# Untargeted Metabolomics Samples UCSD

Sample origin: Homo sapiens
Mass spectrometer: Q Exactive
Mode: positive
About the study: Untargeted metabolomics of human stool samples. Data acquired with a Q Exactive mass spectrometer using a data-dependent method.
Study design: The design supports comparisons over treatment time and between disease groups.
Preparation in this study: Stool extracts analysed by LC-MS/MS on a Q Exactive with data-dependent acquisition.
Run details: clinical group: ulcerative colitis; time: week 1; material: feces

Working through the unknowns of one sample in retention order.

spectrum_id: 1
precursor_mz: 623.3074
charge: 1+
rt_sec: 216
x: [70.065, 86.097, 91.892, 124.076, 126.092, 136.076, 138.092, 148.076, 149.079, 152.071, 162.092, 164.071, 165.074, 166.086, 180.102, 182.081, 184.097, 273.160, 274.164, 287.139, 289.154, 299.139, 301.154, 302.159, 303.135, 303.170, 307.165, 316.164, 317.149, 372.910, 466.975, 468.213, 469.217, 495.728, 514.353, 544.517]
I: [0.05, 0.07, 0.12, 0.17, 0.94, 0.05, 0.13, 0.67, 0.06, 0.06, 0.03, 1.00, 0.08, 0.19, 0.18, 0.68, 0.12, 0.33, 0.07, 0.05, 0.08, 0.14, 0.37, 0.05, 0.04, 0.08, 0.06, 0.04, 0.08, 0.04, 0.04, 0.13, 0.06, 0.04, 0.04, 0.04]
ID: Ion formula probably C33H43N4O8+. Another ion of the same compound would help confirm this.
Assigned peaks: 468.213: C25H30N3O6+; 317.149: C17H21N2O4+; 307.165: C16H23N2O4+; 303.170: C17H23N2O3+; 301.154: C17H21N2O3+; 299.139: C17H19N2O3+; 289.154: C16H21N2O3+; 287.139: C16H19N2O3+; 273.160: C16H21N2O2+; 184.097: C9H14NO3+; 182.081: C9H12NO3+; 180.102: C10H14NO2+; 166.086: C9H12NO2+; 164.071: C9H10NO2+; 152.071: C8H10NO2+; 148.076: C9H10NO+; 138.092: C8H12NO+; 136.076: C8H10NO+; 126.092: C7H12NO+; 124.076: C7H10NO+; 86.097: C5H12N+; 70.065: C4H8N+

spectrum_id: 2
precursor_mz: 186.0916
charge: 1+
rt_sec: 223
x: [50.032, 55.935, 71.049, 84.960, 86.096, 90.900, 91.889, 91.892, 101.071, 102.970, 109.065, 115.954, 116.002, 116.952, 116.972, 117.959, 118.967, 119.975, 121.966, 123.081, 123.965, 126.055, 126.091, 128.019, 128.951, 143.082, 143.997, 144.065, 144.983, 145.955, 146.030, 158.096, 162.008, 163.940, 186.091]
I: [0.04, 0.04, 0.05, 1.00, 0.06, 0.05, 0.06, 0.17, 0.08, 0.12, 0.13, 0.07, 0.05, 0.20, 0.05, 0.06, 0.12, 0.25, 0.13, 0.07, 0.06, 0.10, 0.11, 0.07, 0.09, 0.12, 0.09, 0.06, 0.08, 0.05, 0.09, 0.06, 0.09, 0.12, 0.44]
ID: Small ions: 158.096 C11H12N+.

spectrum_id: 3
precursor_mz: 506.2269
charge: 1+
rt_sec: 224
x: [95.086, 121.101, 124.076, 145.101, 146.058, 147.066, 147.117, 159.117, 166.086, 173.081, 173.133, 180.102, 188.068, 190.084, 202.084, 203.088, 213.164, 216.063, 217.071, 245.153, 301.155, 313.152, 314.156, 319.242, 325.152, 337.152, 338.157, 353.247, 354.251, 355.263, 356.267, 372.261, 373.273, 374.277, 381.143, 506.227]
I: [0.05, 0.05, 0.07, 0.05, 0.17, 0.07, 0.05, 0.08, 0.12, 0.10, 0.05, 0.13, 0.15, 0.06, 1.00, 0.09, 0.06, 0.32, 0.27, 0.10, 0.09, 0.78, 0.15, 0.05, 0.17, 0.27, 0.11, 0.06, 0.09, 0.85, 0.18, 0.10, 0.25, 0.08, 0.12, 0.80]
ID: Ion formula probably C26H33N3NaO6+. Another ion of the same compound would help confirm this.
Assigned peaks: 506.227: C26H33N3NaO6+ (precursor); 381.143: C19H22N2NaO5+; 353.247: C24H33O2+; 337.152: C18H22N2NaO3+; 325.152: C17H22N2NaO3+; 319.242: C24H31+; 313.152: C16H22N2NaO3+; 301.155: C17H21N2O3+; 245.153: C16H21O2+; 217.071: C9H13O6+; 216.063: C10H11NNaO3+; 213.164: C16H21+; 202.084: C10H13NNaO2+; 190.084: C9H13NNaO2+; 188.068: C9H11NNaO2+; 180.102: C10H14NO2+; 173.133: C13H17+; 173.081: C8H13O4+; 166.086: C9H12NO2+; 159.117: C12H15+; 147.117: C11H15+; 147.066: C6H11O4+; 146.058: C7H9NNaO+; 145.101: C11H13+; 124.076: C7H10NO+; 121.101: C9H13+; 95.086: C7H11+

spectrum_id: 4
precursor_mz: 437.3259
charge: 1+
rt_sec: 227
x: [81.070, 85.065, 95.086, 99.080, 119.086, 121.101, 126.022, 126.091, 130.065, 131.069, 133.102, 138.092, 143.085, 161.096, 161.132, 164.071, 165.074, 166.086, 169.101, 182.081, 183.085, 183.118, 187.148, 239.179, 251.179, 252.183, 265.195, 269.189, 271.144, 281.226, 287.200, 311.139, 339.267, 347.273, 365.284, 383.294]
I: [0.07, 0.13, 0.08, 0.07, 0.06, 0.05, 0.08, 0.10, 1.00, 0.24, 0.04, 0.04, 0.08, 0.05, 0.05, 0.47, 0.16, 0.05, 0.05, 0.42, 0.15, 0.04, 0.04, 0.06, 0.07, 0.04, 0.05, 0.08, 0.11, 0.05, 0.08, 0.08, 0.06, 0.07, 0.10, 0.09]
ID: Ion formula C26H45O5+; adduct and structure open. This scan alone may not settle the call. Some main peaks are unassigned, so the spectrum may be mixed.

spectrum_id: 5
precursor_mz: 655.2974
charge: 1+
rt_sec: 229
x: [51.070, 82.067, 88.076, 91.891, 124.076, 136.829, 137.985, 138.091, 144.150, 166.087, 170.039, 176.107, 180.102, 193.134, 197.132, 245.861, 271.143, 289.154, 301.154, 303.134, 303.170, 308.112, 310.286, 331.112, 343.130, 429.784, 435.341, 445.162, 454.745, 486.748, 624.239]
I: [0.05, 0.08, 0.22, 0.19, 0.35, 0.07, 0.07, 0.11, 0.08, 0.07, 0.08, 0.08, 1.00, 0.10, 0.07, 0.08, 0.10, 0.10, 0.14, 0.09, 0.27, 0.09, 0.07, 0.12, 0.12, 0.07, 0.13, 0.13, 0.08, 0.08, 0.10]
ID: Small ions: 166.087 C9H12NO2+, 144.150 C7H18N3+, 138.091 C8H12NO+, 124.076 C7H10NO+, 88.076 C4H10NO+.

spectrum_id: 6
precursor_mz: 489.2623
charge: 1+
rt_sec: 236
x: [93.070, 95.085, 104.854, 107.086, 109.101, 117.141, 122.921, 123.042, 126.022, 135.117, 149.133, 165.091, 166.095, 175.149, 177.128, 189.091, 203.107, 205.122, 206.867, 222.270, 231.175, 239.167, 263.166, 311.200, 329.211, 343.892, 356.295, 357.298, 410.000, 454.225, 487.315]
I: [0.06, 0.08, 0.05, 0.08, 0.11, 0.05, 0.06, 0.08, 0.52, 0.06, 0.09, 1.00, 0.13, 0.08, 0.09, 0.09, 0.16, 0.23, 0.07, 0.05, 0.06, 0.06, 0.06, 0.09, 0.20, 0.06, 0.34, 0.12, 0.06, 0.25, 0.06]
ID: Losses from the precursor: H2O + NH3 to 454.225. Small ions: 149.133 C11H17+, 135.117 C10H15+, 109.101 C8H13+, 107.086 C8H11+, 95.085 C7H11+, 93.070 C7H9+.

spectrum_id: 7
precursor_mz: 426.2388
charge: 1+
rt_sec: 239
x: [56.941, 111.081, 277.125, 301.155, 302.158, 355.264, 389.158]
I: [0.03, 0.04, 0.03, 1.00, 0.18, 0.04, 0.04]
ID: Ion formula probably C24H32N3O4+.
Assigned peaks: 301.155: C17H21N2O3+

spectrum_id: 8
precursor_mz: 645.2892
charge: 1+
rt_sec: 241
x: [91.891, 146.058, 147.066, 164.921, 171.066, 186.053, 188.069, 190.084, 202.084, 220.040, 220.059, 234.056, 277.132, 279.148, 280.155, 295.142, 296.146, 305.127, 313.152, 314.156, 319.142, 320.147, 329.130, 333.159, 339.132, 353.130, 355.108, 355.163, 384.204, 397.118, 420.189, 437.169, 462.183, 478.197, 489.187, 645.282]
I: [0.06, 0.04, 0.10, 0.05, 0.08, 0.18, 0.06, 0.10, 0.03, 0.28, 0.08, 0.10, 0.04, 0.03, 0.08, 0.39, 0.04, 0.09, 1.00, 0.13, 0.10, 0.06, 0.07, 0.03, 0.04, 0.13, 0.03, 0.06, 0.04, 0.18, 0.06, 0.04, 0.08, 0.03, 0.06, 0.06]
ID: Ion C33H42N4NaO8+, likely [M+Na]+ of C33H42N4O8; structure open. Another ion of the same compound would help confirm this.
Assigned peaks: 420.189: C22H27N3NaO4+; 384.204: C23H27N3NaO+; 355.163: C18H24N2NaO4+; 319.142: C18H20N2NaO2+; 313.152: C16H22N2NaO3+; 305.127: C17H18N2NaO2+; 295.142: C16H20N2NaO2+; 280.155: C15H22NO4+; 220.059: C9H11NNaO4+; 190.084: C9H13NNaO2+; 188.069: C9H11NNaO2+; 186.053: C9H9NNaO2+

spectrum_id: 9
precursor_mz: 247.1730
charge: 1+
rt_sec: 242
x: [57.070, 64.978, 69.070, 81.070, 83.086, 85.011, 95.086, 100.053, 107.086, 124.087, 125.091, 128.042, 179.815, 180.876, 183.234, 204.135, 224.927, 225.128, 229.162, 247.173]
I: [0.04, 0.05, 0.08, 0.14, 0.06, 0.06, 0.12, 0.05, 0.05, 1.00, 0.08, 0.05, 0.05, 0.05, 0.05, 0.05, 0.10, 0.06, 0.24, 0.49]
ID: Possibly a dimer of the ion at 124.087. Losses from the precursor: H2O to 229.162. Small ions: 83.086 C6H11+, 69.070 C5H9+.

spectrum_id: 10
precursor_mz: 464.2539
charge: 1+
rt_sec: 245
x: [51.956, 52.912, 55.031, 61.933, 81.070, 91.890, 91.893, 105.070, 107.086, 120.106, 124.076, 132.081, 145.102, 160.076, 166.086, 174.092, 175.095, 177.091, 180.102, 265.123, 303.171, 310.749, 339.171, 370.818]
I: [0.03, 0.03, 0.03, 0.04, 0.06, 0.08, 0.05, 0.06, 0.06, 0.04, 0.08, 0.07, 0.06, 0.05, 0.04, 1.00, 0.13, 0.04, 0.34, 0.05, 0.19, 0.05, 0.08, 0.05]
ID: Ion formula probably C27H34N3O4+.
Assigned peaks: 339.171: C20H23N2O3+; 303.171: C17H23N2O3+; 265.123: C18H17O2+; 180.102: C10H14NO2+; 177.091: C11H13O2+; 174.092: C11H12NO+; 166.086: C9H12NO2+; 160.076: C10H10NO+; 132.081: C9H10N+; 124.076: C7H10NO+; 107.086: C8H11+; 105.070: C8H9+; 81.070: C6H9+

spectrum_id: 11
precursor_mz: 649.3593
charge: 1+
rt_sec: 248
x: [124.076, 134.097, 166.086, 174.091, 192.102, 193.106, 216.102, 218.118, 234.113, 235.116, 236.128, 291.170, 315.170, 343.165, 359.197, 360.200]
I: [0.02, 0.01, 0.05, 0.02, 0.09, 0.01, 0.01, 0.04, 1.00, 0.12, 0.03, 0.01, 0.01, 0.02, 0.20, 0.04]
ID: Tentative formulas, best first: C36H49N4O7+ (score 0.09, explains 100%). Small ions: 166.086 C9H12NO2+.

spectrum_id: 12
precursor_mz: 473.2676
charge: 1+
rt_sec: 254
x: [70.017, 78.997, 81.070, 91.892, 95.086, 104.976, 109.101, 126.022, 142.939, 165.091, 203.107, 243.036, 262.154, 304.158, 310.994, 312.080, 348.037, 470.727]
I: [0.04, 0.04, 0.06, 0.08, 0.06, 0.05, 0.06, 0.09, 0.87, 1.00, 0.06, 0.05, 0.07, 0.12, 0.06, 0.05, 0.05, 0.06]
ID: Small ions: 109.101 C8H13+, 95.086 C7H11+, 81.070 C6H9+.

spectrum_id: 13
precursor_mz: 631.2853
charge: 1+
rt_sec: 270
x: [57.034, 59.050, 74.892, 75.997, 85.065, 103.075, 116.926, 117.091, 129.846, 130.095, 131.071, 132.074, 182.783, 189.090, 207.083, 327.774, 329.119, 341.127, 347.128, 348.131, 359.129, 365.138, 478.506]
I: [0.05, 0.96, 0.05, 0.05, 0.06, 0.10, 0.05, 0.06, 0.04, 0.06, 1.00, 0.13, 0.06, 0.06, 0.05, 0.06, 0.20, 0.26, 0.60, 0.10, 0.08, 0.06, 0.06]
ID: Small ions: 131.071 C6H11O3+, 117.091 C6H13O2+, 103.075 C5H11O2+, 85.065 C5H9O+, 59.050 C3H7O+.

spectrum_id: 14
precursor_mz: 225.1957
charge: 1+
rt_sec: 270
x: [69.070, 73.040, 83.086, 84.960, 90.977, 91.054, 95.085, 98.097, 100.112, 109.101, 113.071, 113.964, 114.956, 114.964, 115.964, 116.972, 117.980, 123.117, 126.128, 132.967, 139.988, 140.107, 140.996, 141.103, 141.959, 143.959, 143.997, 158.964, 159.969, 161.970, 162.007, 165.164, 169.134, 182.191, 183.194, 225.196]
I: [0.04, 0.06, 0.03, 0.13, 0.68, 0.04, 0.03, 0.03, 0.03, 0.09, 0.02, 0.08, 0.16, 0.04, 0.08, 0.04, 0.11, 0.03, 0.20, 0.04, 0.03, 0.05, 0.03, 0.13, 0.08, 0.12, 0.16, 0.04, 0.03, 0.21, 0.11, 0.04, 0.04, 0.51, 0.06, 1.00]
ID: Losses from the precursor: HNCO to 182.191. Small ions: 169.134 C9H17N2O+, 165.164 C12H21+, 141.103 C7H13N2O+, 140.107 C8H14NO+, 126.128 C8H16N+, 109.101 C8H13+, 100.112 C6H14N+, 73.040 C2H5N2O+, 69.070 C5H9+.

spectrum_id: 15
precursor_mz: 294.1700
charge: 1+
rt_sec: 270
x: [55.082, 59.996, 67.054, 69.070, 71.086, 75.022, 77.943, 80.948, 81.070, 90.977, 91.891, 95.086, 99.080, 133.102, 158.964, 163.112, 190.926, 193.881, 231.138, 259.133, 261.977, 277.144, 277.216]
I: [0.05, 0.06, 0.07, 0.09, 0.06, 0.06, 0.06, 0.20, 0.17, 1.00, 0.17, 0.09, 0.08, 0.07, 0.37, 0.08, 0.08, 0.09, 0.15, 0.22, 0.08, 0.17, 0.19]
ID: Ion formula probably C16H24NO4+. Some main peaks are unassigned, so the spectrum may be mixed.

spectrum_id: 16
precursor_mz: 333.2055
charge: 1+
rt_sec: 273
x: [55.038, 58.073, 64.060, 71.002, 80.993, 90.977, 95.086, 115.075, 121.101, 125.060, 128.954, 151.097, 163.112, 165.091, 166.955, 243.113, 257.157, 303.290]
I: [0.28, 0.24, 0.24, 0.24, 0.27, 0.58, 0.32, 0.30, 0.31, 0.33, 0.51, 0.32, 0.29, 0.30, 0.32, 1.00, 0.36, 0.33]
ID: Ion formula probably C20H29O4+. This scan alone may not settle the call.
